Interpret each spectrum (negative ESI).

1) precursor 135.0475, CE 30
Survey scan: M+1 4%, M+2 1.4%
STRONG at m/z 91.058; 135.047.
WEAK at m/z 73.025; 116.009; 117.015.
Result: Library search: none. Tentative formulas, best first: C5H11O2S- (score 0.14, explains 39%). Losses from the precursor: CO2 to 91.058. RT = 562 s

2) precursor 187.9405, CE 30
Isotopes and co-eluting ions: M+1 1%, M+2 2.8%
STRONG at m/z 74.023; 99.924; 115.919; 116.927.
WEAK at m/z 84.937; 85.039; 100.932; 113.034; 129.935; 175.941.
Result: Likely inorganic or metal-containing ion. RT = 562 s

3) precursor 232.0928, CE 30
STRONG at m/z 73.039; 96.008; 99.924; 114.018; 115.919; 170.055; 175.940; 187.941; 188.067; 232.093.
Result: Likely formula C8H15N3O5 ([M-H]-, ion C8H14N3O5-). Some main peaks are unassigned, so the spectrum may be mixed. The spectrum may be mixed. RT = 564 s

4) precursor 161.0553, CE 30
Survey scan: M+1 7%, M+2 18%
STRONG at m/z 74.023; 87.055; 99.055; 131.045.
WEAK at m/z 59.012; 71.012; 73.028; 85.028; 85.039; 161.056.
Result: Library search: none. No formula scored well. Losses from the precursor: CH2O to 131.045, C2H2O3 to 87.055. Fragments with one fitting formula: 87.055 C3H7N2O-, 85.039 C3H5N2O-, 74.023 C2H4NO2-, 73.028 C3H5O2-, 71.012 C3H3O2-, 59.012 C2H3O2-. RT = 564 s

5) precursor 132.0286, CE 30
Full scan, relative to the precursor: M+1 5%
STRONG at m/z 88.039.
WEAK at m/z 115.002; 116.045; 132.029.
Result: Likely formula C4H7NO4 ([M-H]-, ion C4H6NO4-). RT = 565 s.
Chance of each structure for C4H7NO4 [M-H]-: Aspartic acid, NC(CC(=O)O)C(=O)O: 0.44 | Iminodiacetic acid, O=C(O)CNCC(=O)O: 0.05 | other: 0.51
Assigned peaks: 132.029 = C4H6NO4- precursor | 115.002 = C4H3O4- loss of NH3 | 88.039 = C3H6NO2- loss of CO2

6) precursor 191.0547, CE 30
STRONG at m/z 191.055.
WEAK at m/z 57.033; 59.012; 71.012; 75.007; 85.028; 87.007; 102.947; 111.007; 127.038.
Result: [M-H]- of C7H12O6; best candidate, uncertain: Quinic acid, O=C(O)C1(O)CC(O)C(O)C(O)C1. This scan alone may not settle the call. The spectrum may be mixed. RT = 565 s.
Chance of each structure for C7H12O6 [M-H]-: Quinic acid, O=C(O)C1(O)CC(O)C(O)C(O)C1: 0.53 | 2,4-dihydroxy-2,4-dimethylpentanedioic acid, CC(O)(CC(C)(O)C(=O)O)C(=O)O: 0.04 | 2,4,5-trihydroxy-6-methyloxane-2-carboxylic acid, CC1OC(O)(C(=O)O)CC(O)C1O: 0.04 | other: 0.39
Assigned peaks: 191.055 = C7H11O6- precursor | 127.038 = C6H7O3- loss of CH2O2 + H2O | 111.007 = C5H3O3- loss of C2H8O3 | 87.007 = C3H3O3- loss of C4H8O3 | 85.028 = C4H5O2- loss of C3H6O4 | 75.007 = C2H3O3- loss of C5H8O3 | 71.012 = C3H3O2- loss of C4H8O4 | 59.012 = C2H3O2- loss of C5H8O4 | 57.033 = C3H5O- loss of C4H6O5

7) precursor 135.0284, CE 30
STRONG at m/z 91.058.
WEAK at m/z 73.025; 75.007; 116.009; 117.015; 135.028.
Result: The ion is C4H7O5-. This scan alone may not settle the call. Some main peaks are unassigned, so the spectrum may be mixed. The spectrum may be mixed. RT = 565 s

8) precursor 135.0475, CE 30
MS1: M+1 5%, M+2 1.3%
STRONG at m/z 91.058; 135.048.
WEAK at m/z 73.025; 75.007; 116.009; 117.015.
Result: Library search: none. Tentative formulas, best first: C5H11O2S- (score 0.15, explains 36%). Losses from the precursor: CO2 to 91.058. RT = 566 s

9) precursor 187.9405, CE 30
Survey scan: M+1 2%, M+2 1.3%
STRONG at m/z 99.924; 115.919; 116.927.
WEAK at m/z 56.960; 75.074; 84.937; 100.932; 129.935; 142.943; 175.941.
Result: Likely inorganic or metal-containing ion. RT = 566 s

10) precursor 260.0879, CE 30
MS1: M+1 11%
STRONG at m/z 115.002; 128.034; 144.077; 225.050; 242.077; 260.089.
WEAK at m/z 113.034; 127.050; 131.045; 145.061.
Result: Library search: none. Tentative formulas, best first: C9H14N3O6- (score 0.77, explains 91%); C7H19NO7P- (score 0.12, explains 63%). The first would be C9H15N3O6 as [M-H]-. Assuming C9H14N3O6-: peaks explained: 242.077 C9H12N3O5-, 225.050 C9H9N2O5-, 145.061 C5H9N2O3-, 144.077 C5H10N3O2-, 131.045 C4H7N2O3-, 128.034 C5H6NO3-, 127.050 C5H7N2O2-, 115.002 C4H3O4-, 113.034 C4H5N2O2-. Losses from the precursor: H2O to 242.077, H2O + NH3 to 225.050, C5H7NO3 to 131.045. RT = 567 s

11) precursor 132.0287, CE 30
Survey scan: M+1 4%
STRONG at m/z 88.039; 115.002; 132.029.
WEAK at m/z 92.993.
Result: Likely formula C4H7NO4 ([M-H]-, ion C4H6NO4-). RT = 568 s.
Chance of each structure for C4H7NO4 [M-H]-: Aspartic acid, NC(CC(=O)O)C(=O)O: 0.38 | Iminodiacetic acid, O=C(O)CNCC(=O)O: 0.07 | other: 0.55
Assigned peaks: 132.029 = C4H6NO4- precursor | 115.002 = C4H3O4- loss of NH3 | 88.039 = C3H6NO2- loss of CO2

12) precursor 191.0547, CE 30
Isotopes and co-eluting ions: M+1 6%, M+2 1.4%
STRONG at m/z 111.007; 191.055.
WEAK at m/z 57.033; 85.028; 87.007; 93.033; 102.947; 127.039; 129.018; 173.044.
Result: The ion is C7H11O6-. This scan alone may not settle the call. RT = 568 s.
Assigned peaks: 191.055 = C7H11O6- precursor | 173.044 = C7H9O5- loss of H2O | 129.018 = C5H5O4- loss of C2H6O2 | 127.039 = C6H7O3- loss of CH2O2 + H2O | 111.007 = C5H3O3- loss of C2H8O3 | 93.033 = C6H5O- loss of CH6O5 | 87.007 = C3H3O3- loss of C4H8O3 | 85.028 = C4H5O2- loss of C3H6O4

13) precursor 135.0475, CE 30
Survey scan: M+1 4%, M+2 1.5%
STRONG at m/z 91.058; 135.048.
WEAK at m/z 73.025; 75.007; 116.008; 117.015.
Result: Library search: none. Tentative formulas, best first: C5H11O2S- (score 0.10, explains 36%). Losses from the precursor: CO2 to 91.058. RT = 569 s

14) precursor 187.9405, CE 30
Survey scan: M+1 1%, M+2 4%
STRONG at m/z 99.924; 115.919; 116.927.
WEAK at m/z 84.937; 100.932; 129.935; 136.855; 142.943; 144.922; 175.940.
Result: Likely inorganic or metal-containing ion. RT = 569 s

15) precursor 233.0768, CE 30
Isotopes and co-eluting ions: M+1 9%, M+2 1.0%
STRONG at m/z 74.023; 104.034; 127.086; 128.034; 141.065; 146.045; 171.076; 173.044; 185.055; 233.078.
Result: Tentatively H-glu-ser-oh, NC(CCC(=O)O)C(=O)NC(CO)C(=O)O or a related isomer (C8H14N2O6, [M-H]-). Class: Carboxylic acids and derivatives. RT = 569 s.
Chance of each structure for C8H14N2O6 [M-H]-: H-glu-ser-oh, NC(CCC(=O)O)C(=O)NC(CO)C(=O)O: 0.54 | NC(CCC(=O)NC(CO)C(=O)O)C(=O)O: 0.12 | other: 0.34
Assigned peaks: 233.078 = C8H13N2O6- precursor | 185.055 = C7H9N2O4- loss of CH4O2 | 173.044 = C7H9O5- loss of CH4N2O | 171.076 = C7H11N2O3- loss of CH2O3 | 146.045 = C5H8NO4- loss of C3H5NO2 | 141.065 = C6H9N2O2- loss of C2H4O4 | 128.034 = C5H6NO3- loss of C3H7NO3 | 127.086 = C6H11N2O- loss of C2H2O5 | 104.034 = C3H6NO3- loss of C5H7NO3 | 74.023 = C2H4NO2- loss of C6H9NO4

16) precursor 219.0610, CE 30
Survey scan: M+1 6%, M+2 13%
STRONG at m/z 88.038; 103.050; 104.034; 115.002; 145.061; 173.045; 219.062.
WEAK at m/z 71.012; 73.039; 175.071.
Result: Tentatively H-ser-asp-oh, NC(CO)C(=O)NC(CC(=O)O)C(=O)O or a related isomer (C7H12N2O6, [M-H]-). Class: Carboxylic acids and derivatives. RT = 571 s.
Chance of each structure for C7H12N2O6 [M-H]-: H-ser-asp-oh, NC(CO)C(=O)NC(CC(=O)O)C(=O)O: 0.61 | other: 0.39
Assigned peaks: 219.062 = C7H11N2O6- precursor | 175.071 = C6H11N2O4- loss of CO2 | 145.061 = C5H9N2O3- loss of C2H2O3 | 115.002 = C4H3O4- loss of C3H8N2O2 | 104.034 = C3H6NO3- loss of C4H5NO3 | 103.050 = C3H7N2O2- loss of C4H4O4 | 88.038 = C3H6NO2- loss of C4H5NO4 | 73.039 = C2H5N2O- loss of C5H6O5 | 71.012 = C3H3O2- loss of C4H8N2O4

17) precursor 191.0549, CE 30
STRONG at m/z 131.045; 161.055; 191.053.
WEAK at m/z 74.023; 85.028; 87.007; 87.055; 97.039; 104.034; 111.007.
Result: The ion is C7H11O6-. This scan alone may not settle the call. Some main peaks are unassigned, so the spectrum may be mixed. The spectrum may be mixed. RT = 572 s

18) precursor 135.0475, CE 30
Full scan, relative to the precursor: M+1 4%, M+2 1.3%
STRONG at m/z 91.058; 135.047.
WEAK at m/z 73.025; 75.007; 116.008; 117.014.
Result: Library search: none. No formula scored well. Losses from the precursor: CO2 to 91.058. RT = 572 s

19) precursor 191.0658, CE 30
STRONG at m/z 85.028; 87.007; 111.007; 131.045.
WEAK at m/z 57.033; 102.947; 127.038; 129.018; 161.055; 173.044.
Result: Best ion formula, uncertain: C6H11N2O5-. The spectrum may be mixed. RT = 574 s.
Assigned peaks: 161.055 = C5H9N2O4- loss of CH2O | 131.045 = C4H7N2O3- loss of C2H4O2 | 129.018 = C5H5O4- loss of CH6N2O | 111.007 = C5H3O3- loss of CH8N2O2 | 87.007 = C3H3O3- loss of C3H8N2O2 | 85.028 = C4H5O2- loss of C2H6N2O3 | 57.033 = C3H5O- loss of C3H6N2O4

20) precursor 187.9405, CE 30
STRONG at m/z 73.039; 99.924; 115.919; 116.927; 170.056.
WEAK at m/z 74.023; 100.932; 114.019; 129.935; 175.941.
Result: Likely metal adduct ion. RT = 575 s

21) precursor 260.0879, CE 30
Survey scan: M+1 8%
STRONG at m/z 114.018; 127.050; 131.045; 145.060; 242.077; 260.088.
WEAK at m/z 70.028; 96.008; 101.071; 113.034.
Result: Likely formula C9H15N3O6 ([M-H]-, ion C9H14N3O6-). Class: Carboxylic acids and derivatives. RT = 576 s.
Chance of each structure for C9H15N3O6 [M-H]-: aspartylglutamine, NC(=O)CCC(NC(=O)C(N)CC(=O)O)C(=O)O: 0.29 | glu-asn, NC(=O)CC(NC(=O)C(N)CCC(=O)O)C(=O)O: 0.13 | other: 0.58
Assigned peaks: 260.088 = C9H14N3O6- precursor | 242.077 = C9H12N3O5- loss of H2O | 145.060 = C5H9N2O3- loss of C4H5NO3 | 131.045 = C4H7N2O3- loss of C5H7NO3 | 127.050 = C5H7N2O2- loss of C4H7NO4 | 114.018 = C4H4NO3- loss of C5H10N2O3 | 113.034 = C4H5N2O2- loss of C5H9NO4 | 101.071 = C4H9N2O- loss of C5H5NO5 | 96.008 = C4H2NO2- loss of C5H12N2O4 | 70.028 = C3H4NO- loss of C6H10N2O5

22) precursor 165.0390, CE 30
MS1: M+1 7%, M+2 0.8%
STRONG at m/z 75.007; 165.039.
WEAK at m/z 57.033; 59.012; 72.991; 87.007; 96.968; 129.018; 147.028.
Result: [M-H]- of C5H10O6, probably Xylonic acid, O=C(O)C(O)C(O)C(O)CO. Class: Organooxygen compounds. RT = 577 s.
Chance of each structure for C5H10O6 [M-H]-: Xylonic acid, O=C(O)C(O)C(O)C(O)CO: 0.79 | other: 0.21
Assigned peaks: 165.039 = C5H9O6- precursor | 147.028 = C5H7O5- loss of H2O | 129.018 = C5H5O4- loss of 2 H2O | 87.007 = C3H3O3- loss of C2H6O3 | 75.007 = C2H3O3- loss of C3H6O3 | 72.991 = C2HO3- loss of C3H8O3 | 59.012 = C2H3O2- acetate or sugar cross-ring ion | 57.033 = C3H5O- loss of C2H4O5

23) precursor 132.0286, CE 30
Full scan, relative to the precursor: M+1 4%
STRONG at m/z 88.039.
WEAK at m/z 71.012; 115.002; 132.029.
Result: [M-H]- of C4H7NO4; best candidate, uncertain: Aspartic acid, NC(CC(=O)O)C(=O)O. Class: Carboxylic acids and derivatives. RT = 578 s.
Chance of each structure for C4H7NO4 [M-H]-: Aspartic acid, NC(CC(=O)O)C(=O)O: 0.55 | other: 0.45
Assigned peaks: 132.029 = C4H6NO4- precursor | 115.002 = C4H3O4- loss of NH3 | 88.039 = C3H6NO2- loss of CO2 | 71.012 = C3H3O2- loss of CH3NO2

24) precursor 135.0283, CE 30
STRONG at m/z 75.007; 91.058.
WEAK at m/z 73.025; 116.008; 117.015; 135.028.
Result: Best ion formula, uncertain: C4H7O5-. This scan alone may not settle the call. Some main peaks are unassigned, so the spectrum may be mixed. The spectrum may be mixed. RT = 579 s

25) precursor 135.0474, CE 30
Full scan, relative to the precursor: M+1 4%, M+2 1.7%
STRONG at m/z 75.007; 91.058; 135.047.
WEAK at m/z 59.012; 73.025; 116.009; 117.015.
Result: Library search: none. No formula scored well. Losses from the precursor: CO2 to 91.058. RT = 579 s

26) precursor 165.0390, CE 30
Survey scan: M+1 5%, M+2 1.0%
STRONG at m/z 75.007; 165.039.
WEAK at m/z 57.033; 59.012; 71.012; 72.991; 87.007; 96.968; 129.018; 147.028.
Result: [M-H]- of C5H10O6, probably Xylonic acid, O=C(O)C(O)C(O)C(O)CO. Class: Organooxygen compounds. RT = 580 s.
Chance of each structure for C5H10O6 [M-H]-: Xylonic acid, O=C(O)C(O)C(O)C(O)CO: 0.77 | other: 0.23
Assigned peaks: 165.039 = C5H9O6- precursor | 147.028 = C5H7O5- loss of H2O | 129.018 = C5H5O4- loss of 2 H2O | 87.007 = C3H3O3- loss of C2H6O3 | 75.007 = C2H3O3- loss of C3H6O3 | 72.991 = C2HO3- loss of C3H8O3 | 71.012 = C3H3O2- loss of C2H6O4 | 59.012 = C2H3O2- acetate or sugar cross-ring ion | 57.033 = C3H5O- loss of C2H4O5

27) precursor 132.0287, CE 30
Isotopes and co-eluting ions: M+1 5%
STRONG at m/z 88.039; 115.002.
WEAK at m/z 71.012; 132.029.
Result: [M-H]- of C4H7NO4; best candidate, uncertain: Aspartic acid, NC(CC(=O)O)C(=O)O. RT = 581 s.
Chance of each structure for C4H7NO4 [M-H]-: Aspartic acid, NC(CC(=O)O)C(=O)O: 0.55 | other: 0.45
Assigned peaks: 132.029 = C4H6NO4- precursor | 115.002 = C4H3O4- loss of NH3 | 88.039 = C3H6NO2- loss of CO2 | 71.012 = C3H3O2- loss of CH3NO2

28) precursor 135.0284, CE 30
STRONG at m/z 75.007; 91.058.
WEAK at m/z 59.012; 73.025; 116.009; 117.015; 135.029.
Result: Best ion formula, uncertain: C4H7O5-. This scan alone may not settle the call. The spectrum may be mixed. RT = 582 s

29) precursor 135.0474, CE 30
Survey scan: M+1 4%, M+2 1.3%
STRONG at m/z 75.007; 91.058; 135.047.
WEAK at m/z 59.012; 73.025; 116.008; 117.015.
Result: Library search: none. No formula scored well. Losses from the precursor: CO2 to 91.058. RT = 582 s

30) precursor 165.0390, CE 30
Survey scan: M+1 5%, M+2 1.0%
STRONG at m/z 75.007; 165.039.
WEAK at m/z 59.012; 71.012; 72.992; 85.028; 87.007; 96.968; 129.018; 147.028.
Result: [M-H]- of C5H10O6, probably Xylonic acid, O=C(O)C(O)C(O)C(O)CO. Class: Organooxygen compounds. RT = 583 s.
Chance of each structure for C5H10O6 [M-H]-: Xylonic acid, O=C(O)C(O)C(O)C(O)CO: 0.78 | other: 0.22
Assigned peaks: 165.039 = C5H9O6- precursor | 147.028 = C5H7O5- loss of H2O | 129.018 = C5H5O4- loss of 2 H2O | 87.007 = C3H3O3- loss of C2H6O3 | 75.007 = C2H3O3- loss of C3H6O3 | 72.992 = C2HO3- loss of C3H8O3 | 59.012 = C2H3O2- acetate or sugar cross-ring ion

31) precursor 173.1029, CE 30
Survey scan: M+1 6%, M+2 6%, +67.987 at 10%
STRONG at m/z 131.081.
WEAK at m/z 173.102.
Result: [M-H]- of C6H14N4O2; best candidate, uncertain: Arginine, NC(N)=NCCCC(N)C(=O)O. RT = 584 s.
Chance of each structure for C6H14N4O2 [M-H]-: Arginine, NC(N)=NCCCC(N)C(=O)O: 0.64 | other: 0.36
Assigned peaks: 173.102 = C6H13N4O2- precursor | 131.081 = C5H11N2O2- loss of CH2N2

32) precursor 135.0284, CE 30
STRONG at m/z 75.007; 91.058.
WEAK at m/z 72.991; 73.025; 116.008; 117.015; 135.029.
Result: The ion is C4H7O5-. The spectrum may be mixed. RT = 585 s

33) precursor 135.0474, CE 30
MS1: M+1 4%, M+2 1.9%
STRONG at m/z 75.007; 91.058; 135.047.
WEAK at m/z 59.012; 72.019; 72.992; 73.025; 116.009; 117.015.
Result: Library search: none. No formula scored well. Losses from the precursor: CO2 to 91.058. RT = 586 s

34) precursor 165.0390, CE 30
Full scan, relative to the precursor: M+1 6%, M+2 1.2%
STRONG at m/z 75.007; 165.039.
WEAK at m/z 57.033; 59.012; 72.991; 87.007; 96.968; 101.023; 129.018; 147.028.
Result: [M-H]- of C5H10O6, probably Xylonic acid, O=C(O)C(O)C(O)C(O)CO. RT = 587 s.
Chance of each structure for C5H10O6 [M-H]-: Xylonic acid, O=C(O)C(O)C(O)C(O)CO: 0.78 | other: 0.22
Assigned peaks: 165.039 = C5H9O6- precursor | 147.028 = C5H7O5- loss of H2O | 129.018 = C5H5O4- loss of 2 H2O | 75.007 = C2H3O3- loss of C3H6O3 | 59.012 = C2H3O2- acetate or sugar cross-ring ion | 57.033 = C3H5O- loss of C2H4O5

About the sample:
Acquired on: Thermo Q Exactive Plus Orbitrap
Method: HILIC, negative mode
Run type: pooled QC
Sample: material: Jejunum
Project: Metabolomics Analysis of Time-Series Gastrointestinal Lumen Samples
